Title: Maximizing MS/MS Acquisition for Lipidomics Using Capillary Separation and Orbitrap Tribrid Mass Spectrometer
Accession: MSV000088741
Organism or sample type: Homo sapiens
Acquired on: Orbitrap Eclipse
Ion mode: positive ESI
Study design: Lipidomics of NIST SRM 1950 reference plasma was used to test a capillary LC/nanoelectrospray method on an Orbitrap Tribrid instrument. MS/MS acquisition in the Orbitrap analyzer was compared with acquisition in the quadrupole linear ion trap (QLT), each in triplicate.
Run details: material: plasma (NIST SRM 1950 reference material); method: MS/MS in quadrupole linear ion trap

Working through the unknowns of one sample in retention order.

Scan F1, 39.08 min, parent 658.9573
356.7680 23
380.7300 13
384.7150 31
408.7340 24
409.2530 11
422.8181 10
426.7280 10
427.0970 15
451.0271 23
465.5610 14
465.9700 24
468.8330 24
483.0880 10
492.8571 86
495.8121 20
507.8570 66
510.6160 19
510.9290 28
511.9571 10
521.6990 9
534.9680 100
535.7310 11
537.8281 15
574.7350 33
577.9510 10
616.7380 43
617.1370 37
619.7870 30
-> Likely inorganic or metal-containing ion. Estimated probability 0.65.

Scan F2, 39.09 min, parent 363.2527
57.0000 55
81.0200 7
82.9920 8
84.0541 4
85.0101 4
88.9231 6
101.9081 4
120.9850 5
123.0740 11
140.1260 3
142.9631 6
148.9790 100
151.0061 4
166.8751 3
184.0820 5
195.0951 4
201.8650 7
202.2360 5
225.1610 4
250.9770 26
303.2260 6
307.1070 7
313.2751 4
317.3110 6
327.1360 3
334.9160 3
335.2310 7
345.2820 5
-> Tentative composition C22H35O4+. This scan alone may not settle the call. Much of the strong signal is not assigned to this ion.

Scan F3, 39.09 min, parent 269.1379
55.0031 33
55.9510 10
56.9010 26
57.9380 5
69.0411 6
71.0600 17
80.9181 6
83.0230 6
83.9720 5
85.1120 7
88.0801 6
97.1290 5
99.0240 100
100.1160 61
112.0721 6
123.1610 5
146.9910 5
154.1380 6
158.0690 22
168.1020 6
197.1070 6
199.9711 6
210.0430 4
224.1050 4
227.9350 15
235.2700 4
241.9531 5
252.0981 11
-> Tentative composition C14H21O5+. This scan alone may not settle the call. Much of the strong signal is not assigned to this ion.

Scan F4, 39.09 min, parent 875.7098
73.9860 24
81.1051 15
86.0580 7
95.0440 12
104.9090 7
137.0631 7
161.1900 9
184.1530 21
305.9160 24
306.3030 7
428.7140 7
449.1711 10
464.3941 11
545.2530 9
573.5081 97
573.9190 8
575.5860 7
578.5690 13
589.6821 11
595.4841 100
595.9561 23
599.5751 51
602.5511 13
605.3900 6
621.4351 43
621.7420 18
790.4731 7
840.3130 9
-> Tentative composition C55H96NaO6+. This scan alone may not settle the call.

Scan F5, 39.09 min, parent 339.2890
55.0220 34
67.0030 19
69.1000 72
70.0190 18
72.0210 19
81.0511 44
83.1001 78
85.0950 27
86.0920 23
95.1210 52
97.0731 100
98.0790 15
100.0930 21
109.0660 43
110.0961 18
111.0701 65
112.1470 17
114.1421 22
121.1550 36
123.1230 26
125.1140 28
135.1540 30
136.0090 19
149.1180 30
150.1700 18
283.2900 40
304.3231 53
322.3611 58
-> Formula: undetermined. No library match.

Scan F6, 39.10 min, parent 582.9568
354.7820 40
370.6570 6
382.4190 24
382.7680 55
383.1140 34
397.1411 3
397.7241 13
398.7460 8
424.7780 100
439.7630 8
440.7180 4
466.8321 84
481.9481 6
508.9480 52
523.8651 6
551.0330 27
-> Likely inorganic or metal-containing ion. Estimated probability 0.65.

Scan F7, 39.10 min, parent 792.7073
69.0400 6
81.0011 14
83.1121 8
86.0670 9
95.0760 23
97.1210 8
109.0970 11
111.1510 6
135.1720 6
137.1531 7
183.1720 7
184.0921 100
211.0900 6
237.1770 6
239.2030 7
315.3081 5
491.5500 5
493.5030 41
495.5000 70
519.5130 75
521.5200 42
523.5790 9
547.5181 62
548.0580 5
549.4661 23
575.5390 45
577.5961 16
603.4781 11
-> Tentative composition C49H94NO6+.

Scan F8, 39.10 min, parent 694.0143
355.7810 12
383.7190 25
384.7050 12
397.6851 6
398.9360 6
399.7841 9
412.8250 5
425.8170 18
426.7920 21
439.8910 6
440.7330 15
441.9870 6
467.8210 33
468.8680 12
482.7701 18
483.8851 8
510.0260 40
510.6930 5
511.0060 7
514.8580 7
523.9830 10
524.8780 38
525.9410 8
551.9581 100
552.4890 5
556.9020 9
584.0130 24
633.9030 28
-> Likely inorganic or metal-containing ion. Estimated probability 0.65.

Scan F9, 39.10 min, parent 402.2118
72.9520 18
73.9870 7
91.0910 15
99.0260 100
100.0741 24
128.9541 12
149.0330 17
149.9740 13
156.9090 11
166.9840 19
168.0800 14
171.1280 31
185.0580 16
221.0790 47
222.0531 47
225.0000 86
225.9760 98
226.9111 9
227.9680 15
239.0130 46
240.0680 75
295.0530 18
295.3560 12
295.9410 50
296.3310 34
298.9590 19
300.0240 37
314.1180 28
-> Likely siloxane background ion. This scan alone may not settle the call. Estimated probability 0.93.

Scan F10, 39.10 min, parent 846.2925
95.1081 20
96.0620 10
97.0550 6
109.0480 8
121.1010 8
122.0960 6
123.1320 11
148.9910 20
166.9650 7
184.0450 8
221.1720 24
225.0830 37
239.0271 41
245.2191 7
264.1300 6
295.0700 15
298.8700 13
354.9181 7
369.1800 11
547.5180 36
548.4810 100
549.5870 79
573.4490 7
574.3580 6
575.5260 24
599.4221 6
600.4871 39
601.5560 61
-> Formula: undetermined. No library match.

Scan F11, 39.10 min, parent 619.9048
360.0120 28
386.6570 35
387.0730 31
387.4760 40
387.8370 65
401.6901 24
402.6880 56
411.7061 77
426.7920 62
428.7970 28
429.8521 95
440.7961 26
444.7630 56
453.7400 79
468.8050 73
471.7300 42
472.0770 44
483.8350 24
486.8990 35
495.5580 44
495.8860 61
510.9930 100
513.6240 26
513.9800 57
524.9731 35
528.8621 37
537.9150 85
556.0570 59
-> Likely inorganic or metal-containing ion. Estimated probability 0.65.

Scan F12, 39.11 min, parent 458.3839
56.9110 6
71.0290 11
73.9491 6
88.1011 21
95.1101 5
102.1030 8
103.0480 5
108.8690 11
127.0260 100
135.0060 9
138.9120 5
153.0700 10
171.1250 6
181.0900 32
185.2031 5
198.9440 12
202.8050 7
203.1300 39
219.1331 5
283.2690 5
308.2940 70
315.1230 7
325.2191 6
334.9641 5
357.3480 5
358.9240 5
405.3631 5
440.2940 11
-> Tentative composition C26H52NO5+. Estimated probability 0.57.
Peak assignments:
- 308.2940 C20H38NO+
- 203.1300 C13H17NO+•
- 153.0700 C12H9+
- 127.0260 C5H5NO3+•

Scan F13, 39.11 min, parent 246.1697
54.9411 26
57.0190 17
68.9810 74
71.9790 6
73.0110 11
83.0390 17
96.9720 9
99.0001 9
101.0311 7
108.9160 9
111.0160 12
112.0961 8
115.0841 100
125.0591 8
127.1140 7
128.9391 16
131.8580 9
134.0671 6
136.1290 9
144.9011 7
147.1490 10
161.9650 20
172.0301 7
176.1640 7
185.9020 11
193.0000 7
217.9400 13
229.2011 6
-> Tentative composition C12H24NO4+. This scan alone may not settle the call. Much of the strong signal is not assigned to this ion.

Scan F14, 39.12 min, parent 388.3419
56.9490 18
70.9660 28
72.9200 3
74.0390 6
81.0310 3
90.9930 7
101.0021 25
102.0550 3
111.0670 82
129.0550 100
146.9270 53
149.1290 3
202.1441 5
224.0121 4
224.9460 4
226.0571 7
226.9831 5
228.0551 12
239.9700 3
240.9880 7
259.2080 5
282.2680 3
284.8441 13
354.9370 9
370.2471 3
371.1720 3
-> Tentative composition C22H46NO4+. Estimated probability 0.66.
Peak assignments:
- 202.1441 C10H20NO3+
- 129.0550 C6H9O3+
Possible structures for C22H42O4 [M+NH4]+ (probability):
- Dioctyl adipate, CCCCCCCCOC(=O)CCCCC(=O)OCCCCCCCC, p=23%
- Di(2-ethylhexyl) adipate, CCCCC(CC)COC(=O)CCCCC(=O)OCC(CC)CCCC, p=7%
- not listed, p=70%

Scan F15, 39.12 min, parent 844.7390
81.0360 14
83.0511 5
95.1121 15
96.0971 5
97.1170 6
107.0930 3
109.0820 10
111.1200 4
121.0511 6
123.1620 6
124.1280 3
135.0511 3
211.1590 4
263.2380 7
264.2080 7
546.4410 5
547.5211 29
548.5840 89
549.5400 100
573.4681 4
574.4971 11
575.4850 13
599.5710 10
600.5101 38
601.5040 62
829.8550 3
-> Composition C53H98NO6+; not identified further.

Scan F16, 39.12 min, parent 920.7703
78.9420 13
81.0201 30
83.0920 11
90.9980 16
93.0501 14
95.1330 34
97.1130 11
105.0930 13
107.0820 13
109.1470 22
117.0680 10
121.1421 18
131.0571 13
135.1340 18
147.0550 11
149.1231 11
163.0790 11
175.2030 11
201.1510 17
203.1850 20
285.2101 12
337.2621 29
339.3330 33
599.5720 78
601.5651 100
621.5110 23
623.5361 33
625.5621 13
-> Composition C59H102NO6+; not identified further.

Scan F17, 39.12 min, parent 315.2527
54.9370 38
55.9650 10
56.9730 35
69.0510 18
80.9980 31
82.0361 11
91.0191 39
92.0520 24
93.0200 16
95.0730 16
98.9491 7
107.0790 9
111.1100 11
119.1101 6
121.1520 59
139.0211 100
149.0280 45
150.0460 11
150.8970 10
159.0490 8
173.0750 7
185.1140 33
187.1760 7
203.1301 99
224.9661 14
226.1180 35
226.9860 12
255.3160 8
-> Composition C18H35O4+; not identified further. This scan alone may not settle the call. Much of the strong signal is not assigned to this ion.

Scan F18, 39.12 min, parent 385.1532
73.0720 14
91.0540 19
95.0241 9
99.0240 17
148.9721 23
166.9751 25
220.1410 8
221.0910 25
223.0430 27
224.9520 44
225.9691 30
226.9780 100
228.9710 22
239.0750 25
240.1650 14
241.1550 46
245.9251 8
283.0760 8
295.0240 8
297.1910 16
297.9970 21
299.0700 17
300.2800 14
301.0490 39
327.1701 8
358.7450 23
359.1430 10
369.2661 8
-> Formula: undetermined. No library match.

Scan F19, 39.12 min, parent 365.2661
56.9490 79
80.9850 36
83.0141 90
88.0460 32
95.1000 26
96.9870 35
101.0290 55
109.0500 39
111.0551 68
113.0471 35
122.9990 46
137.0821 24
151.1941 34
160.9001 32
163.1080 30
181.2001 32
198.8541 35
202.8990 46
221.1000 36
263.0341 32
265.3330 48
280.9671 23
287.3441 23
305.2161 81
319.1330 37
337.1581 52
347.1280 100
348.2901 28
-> Formula: undetermined. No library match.
